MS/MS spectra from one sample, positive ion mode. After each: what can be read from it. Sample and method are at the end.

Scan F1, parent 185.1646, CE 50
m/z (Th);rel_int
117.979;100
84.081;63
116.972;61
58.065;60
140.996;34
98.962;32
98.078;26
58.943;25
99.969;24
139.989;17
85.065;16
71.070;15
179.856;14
Tentative composition C10H21N2O+. Much of the strong signal is not assigned to this ion. The spectrum may be mixed. RT 11.5 min.

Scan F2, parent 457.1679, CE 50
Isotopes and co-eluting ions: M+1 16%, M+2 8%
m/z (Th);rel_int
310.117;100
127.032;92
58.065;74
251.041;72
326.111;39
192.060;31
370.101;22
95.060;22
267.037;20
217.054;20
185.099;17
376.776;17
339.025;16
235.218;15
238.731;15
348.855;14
No confident formula. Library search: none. RT 11.5 min.

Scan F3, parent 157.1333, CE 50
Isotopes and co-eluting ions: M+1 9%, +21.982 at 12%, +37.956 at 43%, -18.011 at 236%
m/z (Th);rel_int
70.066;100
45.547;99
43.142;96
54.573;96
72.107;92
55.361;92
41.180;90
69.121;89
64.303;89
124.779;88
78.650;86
Ion formula C8H17N2O+; adduct and structure open. A better scan would help confirm this. Much of the strong signal is not assigned to this ion. RT 11.5 min.

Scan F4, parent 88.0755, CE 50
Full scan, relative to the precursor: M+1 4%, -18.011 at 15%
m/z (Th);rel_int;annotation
88.076;100;C4H10NO+ precursor
70.065;67;C4H8N+ (loss of H2O)
43.018;28;C2H3O+ (loss of C2H7N)
45.343;12;
56.649;11;
40.577;9;
Likely formula C4H9NO ([M+H]+, ion C4H10NO+). RT 11.5 min.
Candidates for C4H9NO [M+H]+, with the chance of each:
- Dimethylacetamide, CC(=O)N(C)C 0.24
- 3-aminobutan-2-one, CC(=O)C(C)N 0.07
- pyrrolidin-3-ol, OC1CCNC1 0.04
- 2-(1-Aziridinyl)ethanol, OCCN1CC1 0.03
- other 0.62

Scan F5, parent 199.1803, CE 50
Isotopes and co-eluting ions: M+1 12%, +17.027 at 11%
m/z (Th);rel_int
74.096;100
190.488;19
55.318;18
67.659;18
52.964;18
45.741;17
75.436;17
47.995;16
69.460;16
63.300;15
Tentative composition C11H23N2O+. Much of the strong signal is not assigned to this ion. RT 11.5 min.

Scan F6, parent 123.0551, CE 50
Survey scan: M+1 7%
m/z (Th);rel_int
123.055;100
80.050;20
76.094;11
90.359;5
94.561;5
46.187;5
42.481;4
Ion formula C6H7N2O+; adduct and structure open. A better scan would help confirm this. RT 11.5 min.

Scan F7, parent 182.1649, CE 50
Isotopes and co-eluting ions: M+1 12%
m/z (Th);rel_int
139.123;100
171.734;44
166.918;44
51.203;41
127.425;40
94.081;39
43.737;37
Tentative composition C10H20N3+. Much of the strong signal is not assigned to this ion. RT 11.5 min.

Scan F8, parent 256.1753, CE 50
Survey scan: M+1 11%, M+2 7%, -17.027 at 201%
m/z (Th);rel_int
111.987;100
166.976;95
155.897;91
Tentative composition C10H26NO6+. This ion alone may not settle the call. Much of the strong signal is not assigned to this ion. RT 11.5 min.

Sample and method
Instrument: Thermo Orbitrap Exploris 240
Run type: pooled QC
Run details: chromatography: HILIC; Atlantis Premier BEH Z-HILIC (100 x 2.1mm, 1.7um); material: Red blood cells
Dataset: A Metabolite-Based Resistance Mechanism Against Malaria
